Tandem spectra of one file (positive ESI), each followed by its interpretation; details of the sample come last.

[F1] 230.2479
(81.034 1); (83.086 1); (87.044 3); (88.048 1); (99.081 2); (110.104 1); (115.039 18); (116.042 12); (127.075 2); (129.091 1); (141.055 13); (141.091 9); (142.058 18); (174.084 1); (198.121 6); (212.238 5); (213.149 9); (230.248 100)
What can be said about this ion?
Best ion formula, uncertain: C14H32NO+. The call may need more than this one scan. tR 535 s.

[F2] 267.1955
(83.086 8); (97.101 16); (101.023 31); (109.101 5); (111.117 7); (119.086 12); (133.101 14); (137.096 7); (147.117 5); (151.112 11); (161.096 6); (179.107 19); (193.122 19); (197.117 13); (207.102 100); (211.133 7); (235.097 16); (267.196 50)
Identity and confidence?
Fragment formulas: 179.107 C11H15O2+, 101.023 C4H5O3+. Composition C16H27O3+; not identified further. tR 523 s.

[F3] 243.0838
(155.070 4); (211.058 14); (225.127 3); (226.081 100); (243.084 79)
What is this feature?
Likely formula C15H14OS ([M+H]+, ion C15H15OS+). tR 540 s.
Possible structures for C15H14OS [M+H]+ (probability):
10% 9,9-dimethylthioxanthene 10-oxide, CC1(C)c2ccccc2S(=O)c2ccccc21
7% 2,7-dimethyl-9H-thioxanthene 10-oxide, Cc1ccc2c(c1)Cc1cc(C)ccc1S2=O
4% 2-ethyl-8-methyldibenzothiophene 5-oxide, CCc1ccc2c(c1)-c1cc(C)ccc1S2=O
4% 1,2-dimethyl-9H-thioxanthene 10-oxide, Cc1ccc2c(c1C)Cc1ccccc1S2=O
75% something else

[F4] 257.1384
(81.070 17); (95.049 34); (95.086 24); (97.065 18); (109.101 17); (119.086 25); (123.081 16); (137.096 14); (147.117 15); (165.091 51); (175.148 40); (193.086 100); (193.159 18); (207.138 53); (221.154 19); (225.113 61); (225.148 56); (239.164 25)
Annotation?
Best ion formula, uncertain: C13H21O5+. The call may need more than this one scan. tR 509 s.

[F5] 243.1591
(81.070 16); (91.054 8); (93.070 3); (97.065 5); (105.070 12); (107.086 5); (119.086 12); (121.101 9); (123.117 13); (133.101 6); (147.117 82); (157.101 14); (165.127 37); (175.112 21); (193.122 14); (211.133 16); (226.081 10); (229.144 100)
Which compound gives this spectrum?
Main product ions: 229.144 C12H21O4+, 211.133 C12H19O3+, 175.112 C12H15O+, 165.127 C11H17O+, 147.117 C11H15+, 81.070 C6H9+. Tentatively the lipid FA 12:2;O2 methyl ester (C13H22O4, [M+H]+). tR 529 s.

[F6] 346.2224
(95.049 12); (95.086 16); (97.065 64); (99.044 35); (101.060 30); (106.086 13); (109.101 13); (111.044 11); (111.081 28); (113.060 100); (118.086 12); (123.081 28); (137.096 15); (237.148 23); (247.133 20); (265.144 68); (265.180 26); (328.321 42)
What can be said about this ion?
Fragment formulas: 265.144 C15H21O4+, 113.060 C6H9O2+. Best ion formula, uncertain: C17H32NO6+. tR 516 s.

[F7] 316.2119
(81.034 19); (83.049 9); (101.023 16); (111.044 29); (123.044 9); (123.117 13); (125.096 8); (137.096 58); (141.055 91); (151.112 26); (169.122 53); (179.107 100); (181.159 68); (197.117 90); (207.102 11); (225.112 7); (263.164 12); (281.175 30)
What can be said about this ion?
Likely formula C16H26O5 ([M+NH4]+, ion C16H30NO5+). tR 498 s.

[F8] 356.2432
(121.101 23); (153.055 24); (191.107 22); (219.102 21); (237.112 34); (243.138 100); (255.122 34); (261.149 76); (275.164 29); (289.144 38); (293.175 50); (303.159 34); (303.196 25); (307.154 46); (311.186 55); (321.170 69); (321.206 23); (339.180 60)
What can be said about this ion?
Assigned ions: 311.186 C17H27O5+, 293.175 C17H25O4+, 261.149 C16H21O3+, 243.138 C16H19O2+. Best ion formula, uncertain: C19H34NO5+. tR 515 s.

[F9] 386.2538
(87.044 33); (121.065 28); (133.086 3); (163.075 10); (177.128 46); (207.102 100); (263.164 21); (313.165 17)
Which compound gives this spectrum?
Peaks explained: 313.165 C16H25O6+, 207.102 C12H15O3+, 177.128 C12H17O+, 163.075 C10H11O2+, 121.065 C8H9O+, 87.044 C4H7O2+. Likely Cc1cc(CCC(=O)OCCOCCOCCO)cc(C(C)(C)C)c1O (C20H32O6, [M+NH4]+). Class: Benzene and substituted derivatives. tR 522 s.
Possible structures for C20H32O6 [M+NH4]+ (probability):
79% Cc1cc(CCC(=O)OCCOCCOCCO)cc(C(C)(C)C)c1O
21% something else

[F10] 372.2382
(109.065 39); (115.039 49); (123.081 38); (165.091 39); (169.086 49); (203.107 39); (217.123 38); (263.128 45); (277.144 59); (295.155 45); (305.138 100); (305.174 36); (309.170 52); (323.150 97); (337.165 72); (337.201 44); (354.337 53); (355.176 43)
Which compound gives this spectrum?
Best ion formula, uncertain: C19H34NO6+. Another ion of the same compound would help confirm this. tR 501 s.

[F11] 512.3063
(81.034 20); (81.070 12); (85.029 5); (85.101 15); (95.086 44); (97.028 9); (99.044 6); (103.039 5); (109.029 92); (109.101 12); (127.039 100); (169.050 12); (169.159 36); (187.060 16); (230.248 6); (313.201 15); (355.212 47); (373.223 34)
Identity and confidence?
By mass alone: 169.159 C11H21O+, 127.039 C6H7O3+, 109.029 C6H5O2+, 95.086 C7H11+, 81.034 C5H5O+. tR 530 s.

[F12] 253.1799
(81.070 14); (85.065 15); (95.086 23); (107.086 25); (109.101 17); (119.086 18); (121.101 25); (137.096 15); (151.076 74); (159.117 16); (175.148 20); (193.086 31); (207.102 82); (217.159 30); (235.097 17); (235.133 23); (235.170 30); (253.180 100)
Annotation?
Fragments: 235.170 C15H23O2+, 217.159 C15H21O+, 151.076 C9H11O2+, 121.101 C9H13+. Likely formula C15H24O3 ([M+H]+, ion C15H25O3+). tR 525 s.

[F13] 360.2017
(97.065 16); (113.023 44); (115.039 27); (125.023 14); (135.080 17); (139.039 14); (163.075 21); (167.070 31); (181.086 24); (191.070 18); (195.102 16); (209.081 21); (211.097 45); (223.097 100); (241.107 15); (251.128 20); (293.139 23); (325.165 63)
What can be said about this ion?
Fragment formulas: 325.165 C17H25O6+, 211.097 C11H15O4+. Likely formula C17H26O7 ([M+NH4]+, ion C17H30NO7+). tR 527 s.

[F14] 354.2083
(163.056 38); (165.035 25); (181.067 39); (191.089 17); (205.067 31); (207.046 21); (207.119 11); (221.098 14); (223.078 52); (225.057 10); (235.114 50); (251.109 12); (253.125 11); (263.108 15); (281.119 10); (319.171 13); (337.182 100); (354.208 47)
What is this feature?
Losses from the precursor: NH3 to 337.182, H2O + NH3 to 319.171. tR 524 s.

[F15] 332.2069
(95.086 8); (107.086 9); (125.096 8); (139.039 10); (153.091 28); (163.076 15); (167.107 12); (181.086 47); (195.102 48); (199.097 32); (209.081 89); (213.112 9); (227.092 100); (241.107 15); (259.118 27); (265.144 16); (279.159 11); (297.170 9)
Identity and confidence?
Composition C16H30NO6+; not identified further. This scan alone may not settle the call. Some main peaks are unassigned, so the spectrum may be mixed. tR 511 s.

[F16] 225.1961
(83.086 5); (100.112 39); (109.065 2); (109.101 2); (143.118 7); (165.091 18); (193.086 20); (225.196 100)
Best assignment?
Assigned ions: 143.118 C7H15N2O+, 100.112 C6H14N+, 83.086 C6H11+. Tentatively Dicyclohexylurea, O=C(NC1CCCCC1)NC1CCCCC1 (C13H24N2O, [M+H]+). tR 504 s.
Possible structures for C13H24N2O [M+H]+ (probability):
68% Dicyclohexylurea, O=C(NC1CCCCC1)NC1CCCCC1
32% something else

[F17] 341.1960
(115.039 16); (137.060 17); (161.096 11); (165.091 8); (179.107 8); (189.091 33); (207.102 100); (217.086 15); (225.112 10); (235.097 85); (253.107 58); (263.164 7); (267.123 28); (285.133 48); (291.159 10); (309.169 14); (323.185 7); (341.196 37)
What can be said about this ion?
Assigned ions: 253.107 C13H17O5+, 207.102 C12H15O3+. Likely formula C18H28O6 ([M+H]+, ion C18H29O6+). tR 502 s.

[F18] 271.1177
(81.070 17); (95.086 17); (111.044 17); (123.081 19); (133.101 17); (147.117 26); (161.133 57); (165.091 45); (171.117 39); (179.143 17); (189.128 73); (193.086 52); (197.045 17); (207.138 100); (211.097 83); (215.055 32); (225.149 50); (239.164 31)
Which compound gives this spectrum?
Peaks explained: 211.097 C11H15O4+, 193.086 C11H13O3+, 165.091 C10H13O2+. Best ion formula, uncertain: C13H19O6+. tR 532 s.

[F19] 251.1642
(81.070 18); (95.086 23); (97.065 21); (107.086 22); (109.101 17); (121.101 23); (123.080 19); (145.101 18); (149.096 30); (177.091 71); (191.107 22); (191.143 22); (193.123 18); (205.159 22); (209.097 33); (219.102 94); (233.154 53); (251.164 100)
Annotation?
Main product ions: 233.154 C15H21O2+, 177.091 C11H13O2+. Likely formula C15H22O3 ([M+H]+, ion C15H23O3+). tR 527 s.

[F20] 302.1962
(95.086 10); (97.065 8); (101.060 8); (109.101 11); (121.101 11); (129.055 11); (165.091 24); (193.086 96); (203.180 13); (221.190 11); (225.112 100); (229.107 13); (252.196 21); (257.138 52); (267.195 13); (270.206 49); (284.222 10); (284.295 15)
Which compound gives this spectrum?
Main product ions: 257.138 C13H21O5+, 229.107 C11H17O5+, 225.112 C12H17O4+, 165.091 C10H13O2+, 121.101 C9H13+, 109.101 C8H13+. Best ion formula, uncertain: C15H28NO5+. tR 505 s.

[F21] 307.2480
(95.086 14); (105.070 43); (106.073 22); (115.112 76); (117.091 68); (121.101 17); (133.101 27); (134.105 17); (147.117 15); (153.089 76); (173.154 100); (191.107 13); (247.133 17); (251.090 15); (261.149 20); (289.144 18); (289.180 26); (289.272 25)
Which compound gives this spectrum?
Peaks explained: 173.154 C10H21O2+, 133.101 C10H13+, 121.101 C9H13+, 117.091 C6H13O2+, 115.112 C7H15O+, 105.070 C8H9+. Best ion formula, uncertain: C16H35O5+. tR 541 s.
Possible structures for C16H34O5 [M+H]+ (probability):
13% 2-[2-[2-(2-butoxypropoxy)propoxy]propoxy]propan-1-ol, CCCCOC(C)COC(C)COC(C)COC(C)CO
87% something else

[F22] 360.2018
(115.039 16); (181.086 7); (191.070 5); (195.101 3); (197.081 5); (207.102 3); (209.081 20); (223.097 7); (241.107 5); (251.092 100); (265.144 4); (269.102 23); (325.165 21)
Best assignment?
Fragments: 325.165 C17H25O6+, 181.086 C10H13O3+, 115.039 C5H7O3+. Best ion formula, uncertain: C17H30NO7+. Some main peaks are unassigned, so the spectrum may be mixed. tR 499 s.

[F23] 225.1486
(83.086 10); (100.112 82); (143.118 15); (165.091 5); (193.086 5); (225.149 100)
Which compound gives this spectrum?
Composition C13H21O3+; not identified further. This scan alone may not settle the call. tR 503 s.

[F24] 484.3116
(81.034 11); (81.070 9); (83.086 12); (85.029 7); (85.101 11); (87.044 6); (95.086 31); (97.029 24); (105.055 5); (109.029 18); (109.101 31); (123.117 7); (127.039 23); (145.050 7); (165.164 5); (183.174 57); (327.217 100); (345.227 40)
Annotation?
Fragment formulas: 183.174 C12H23O+, 109.101 C8H13+, 95.086 C7H11+. Likely formula C22H42O10 ([M+NH4]+, ion C22H46NO10+). Class: Saccharolipids. tR 530 s.

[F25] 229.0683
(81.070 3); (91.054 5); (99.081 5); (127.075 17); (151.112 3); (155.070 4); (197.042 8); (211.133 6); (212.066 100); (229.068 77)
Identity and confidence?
Assigned ions: 197.042 C13H9S+, 91.054 C7H7+. Likely formula C14H12OS ([M+H]+, ion C14H13OS+). tR 501 s.
Possible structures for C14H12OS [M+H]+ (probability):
16% 2,8-dimethyldibenzothiophene 5-oxide, Cc1ccc2c(c1)-c1cc(C)ccc1S2=O
5% 2-methyl-9H-thioxanthene 10-oxide, Cc1ccc2c(c1)Cc1ccccc1S2=O
3% 2-methylsulfinyl-9H-fluorene, CS(=O)c1ccc2c(c1)Cc1ccccc1-2
3% 3,7-dimethyldibenzothiophene 5-oxide, Cc1ccc2c(c1)S(=O)c1cc(C)ccc1-2
73% something else

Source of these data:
Source given for the study: Ocean Environmental Samples
Instrument: Q Exactive
Method: Q Exactive LC-MS
Project: 220420 PlumesBlooms EnvMetabOrbi
